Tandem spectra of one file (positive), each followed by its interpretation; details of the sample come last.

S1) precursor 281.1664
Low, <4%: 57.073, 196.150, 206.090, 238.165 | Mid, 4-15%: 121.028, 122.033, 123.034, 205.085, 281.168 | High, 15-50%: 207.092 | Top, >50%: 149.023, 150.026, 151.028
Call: Tentative composition C16H23O4+. The selected precursor is its M+2 isotope peak. It comes off at 2.9 min.

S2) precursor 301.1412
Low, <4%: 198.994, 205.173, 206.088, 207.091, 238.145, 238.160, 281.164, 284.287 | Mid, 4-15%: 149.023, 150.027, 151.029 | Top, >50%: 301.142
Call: Composition C16H22NaO4+; not identified further. It comes off at 2.9 min.

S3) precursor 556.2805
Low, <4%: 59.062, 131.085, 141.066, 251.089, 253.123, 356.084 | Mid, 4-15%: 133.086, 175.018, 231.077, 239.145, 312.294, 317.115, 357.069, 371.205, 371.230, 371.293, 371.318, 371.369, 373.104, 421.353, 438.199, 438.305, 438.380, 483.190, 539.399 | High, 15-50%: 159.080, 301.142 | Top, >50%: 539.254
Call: Mass differences fit NH3 to 539.254. Tentative formulas, best first: C31H37F3N3O3+ (80% of fragment height). It comes off at 3.0 min.

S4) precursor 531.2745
Low, <4%: 135.081, 235.150, 243.102, 514.415 | Mid, 4-15%: 133.064 [C9H9O+], 263.128 [C15H19O4+], 284.296, 307.117 [C16H19O6+], 397.202 [C24H29O5+], 411.181 [C24H27O6+] | Top, >50%: 119.086 [C9H11+], 531.276 [C33H39O6+ (precursor)]
Call: Tentative composition C33H39O6+. This ion alone may not settle the call. Confidence 0.78. It comes off at 3.0 min.

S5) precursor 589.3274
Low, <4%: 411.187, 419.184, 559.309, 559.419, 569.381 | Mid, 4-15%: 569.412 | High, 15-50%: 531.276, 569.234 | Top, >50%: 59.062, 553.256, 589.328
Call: Tentative composition C35H45N2O6+. This ion alone may not settle the call. Much of the strong signal is not assigned to this ion. It comes off at 3.0 min.

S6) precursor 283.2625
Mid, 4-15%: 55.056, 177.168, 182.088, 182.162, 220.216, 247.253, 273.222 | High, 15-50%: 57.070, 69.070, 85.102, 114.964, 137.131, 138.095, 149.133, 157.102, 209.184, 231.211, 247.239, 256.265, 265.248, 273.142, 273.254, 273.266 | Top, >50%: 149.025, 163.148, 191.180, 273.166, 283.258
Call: Tentative composition C18H35O2+. Much of the strong signal is not assigned to this ion. It comes off at 3.1 min.

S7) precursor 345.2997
Low, <4%: 97.101, 149.022, 165.069, 262.986, 283.193, 323.242, 341.164, 341.270 | Mid, 4-15%: 57.073, 67.058, 71.087, 83.087, 85.100, 95.084, 109.100, 123.116 [C9H15+], 152.061, 265.255, 271.264 [C17H35O2+ loss of C3H6O2], 273.168, 273.255, 305.249, 328.079, 341.295 | High, 15-50%: 253.252 [C17H33O+ loss of C3H8O3], 335.129, 341.091 | Top, >50%: 327.289 [C20H39O3+ loss of H2O]
Call: Likely the lipid MG 17:0 (C20H40O4, [M+H]+). Confidence 0.75. It comes off at 3.1 min.

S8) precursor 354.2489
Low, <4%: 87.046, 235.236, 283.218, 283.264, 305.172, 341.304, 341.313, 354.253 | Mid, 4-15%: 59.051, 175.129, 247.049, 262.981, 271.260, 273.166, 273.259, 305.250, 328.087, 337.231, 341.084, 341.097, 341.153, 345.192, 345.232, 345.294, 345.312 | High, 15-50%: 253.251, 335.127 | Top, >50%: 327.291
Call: Tentative composition C16H36NO7+. The call may need more than this one scan. Much of the strong signal is not assigned to this ion. It comes off at 3.1 min.

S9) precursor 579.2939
Low, <4%: 253.254, 327.230, 337.219, 345.186, 345.296, 346.235, 354.252, 427.342, 444.288, 444.402 | Mid, 4-15%: 327.290 [C20H39O3+], 328.225, 335.124 [C19H20NaO4+], 444.266, 579.293 [C32H44NaO8+ (precursor)] | High, 15-50%: 417.276 [C27H38NaO2+] | Top, >50%: 301.142 [C16H22NaO4+]
Call: Tentative composition C32H44NaO8+. Confidence 0.59. It comes off at 3.1 min.

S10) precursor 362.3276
Low, <4%: 81.071, 85.103, 95.086, 109.102, 123.117, 235.242 | Mid, 4-15%: 57.073, 71.088, 271.264 [C17H35O2+ loss of C3H9NO2], 358.369, 362.327 [C20H44NO4+ (precursor)] | High, 15-50%: 253.253 [C17H33O+] | Top, >50%: 327.290 [C20H39O3+ loss of H2O + NH3], 345.301 [C20H41O4+ loss of NH3]
Call: Likely the lipid MG 17:0 (C20H40O4, [M+NH4]+). Confidence 0.83. It comes off at 3.1 min.

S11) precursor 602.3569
Low, <4%: 166.022, 203.143, 384.190, 580.375 | High, 15-50%: 597.402 | Top, >50%: 219.175 [C15H23O+ (piece *Cc1cc(C(C)(C)C)c(O)c(C(C)(C)C)c1)], 602.357 [C34H49N3NaO5+ (precursor)]
Call: Likely Cn1c(=O)n(Cc2cc(C(C)(C)C)c(O)c(C(C)(C)C)c2)c(=O)n(Cc2cc(C(C)(C)C)c(O)c(C(C)(C)C)c2)c1=O (C34H49N3O5, [M+Na]+). Class: Benzene and substituted derivatives. Confidence 0.77. It comes off at 3.2 min.
Candidates for C34H49N3O5 [M+Na]+, with the chance of each: Cn1c(=O)n(Cc2cc(C(C)(C)C)c(O)c(C(C)(C)C)c2)c(=O)n(Cc2cc(C(C)(C)C)c(O)c(C(C)(C)C)c2)c1=O: 0.77; other: 0.23

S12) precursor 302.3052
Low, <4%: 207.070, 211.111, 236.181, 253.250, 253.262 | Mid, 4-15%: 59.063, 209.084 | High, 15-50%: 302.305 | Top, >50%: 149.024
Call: Tentative composition C18H40NO2+. A better scan would help confirm this. It comes off at 3.2 min.

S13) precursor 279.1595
Mid, 4-15%: 121.029 [C7H5O2+], 279.161 [C16H23O4+ (precursor)] | High, 15-50%: 205.086 [C12H13O3+ loss of C4H10O] | Top, >50%: 149.023 [C8H5O3+]
Call: [M+H]+ of C16H22O4; a weak lead is Dibutyl phthalate, CCCCOC(=O)c1ccccc1C(=O)OCCCC or something close to it. Class: Benzene and substituted derivatives. Confidence 0.52. It comes off at 3.3 min.
Candidates for C16H22O4 [M+H]+, with the chance of each: Dibutyl phthalate, CCCCOC(=O)c1ccccc1C(=O)OCCCC: 0.41; Octyl hydrogen phthalate, CCCCCCCCOC(=O)c1ccccc1C(=O)O: 0.10; Butyl isobutyl phthalate, CCCCOC(=O)c1ccccc1C(=O)OCC(C)C: 0.10; Diisobutyl phthalate, CC(C)COC(=O)c1ccccc1C(=O)OCC(C)C: 0.08; other: 0.31

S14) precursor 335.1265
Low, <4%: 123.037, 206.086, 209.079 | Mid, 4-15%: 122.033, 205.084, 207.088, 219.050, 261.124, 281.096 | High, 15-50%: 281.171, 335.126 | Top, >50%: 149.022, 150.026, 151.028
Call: Composition C19H20NaO4+; not identified further. This ion alone may not settle the call. Much of the strong signal is not assigned to this ion. It comes off at 3.5 min.

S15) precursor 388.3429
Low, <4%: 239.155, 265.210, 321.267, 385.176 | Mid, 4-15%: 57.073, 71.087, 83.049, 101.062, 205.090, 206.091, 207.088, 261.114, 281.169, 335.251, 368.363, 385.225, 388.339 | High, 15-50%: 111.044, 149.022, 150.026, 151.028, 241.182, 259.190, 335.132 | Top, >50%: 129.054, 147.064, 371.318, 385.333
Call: Tentative composition C22H46NO4+. This ion alone may not settle the call. It comes off at 3.5 min.

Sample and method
Species: Mus musculus
This injection: genotype: Abca1/Abcg1 double knockout, cone specific; time: 1 year old; material: retinal tissue
Project: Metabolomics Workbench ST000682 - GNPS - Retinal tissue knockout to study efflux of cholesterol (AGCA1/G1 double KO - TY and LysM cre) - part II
Tags: Metabolomics Workbench, ST000682, MS analysis
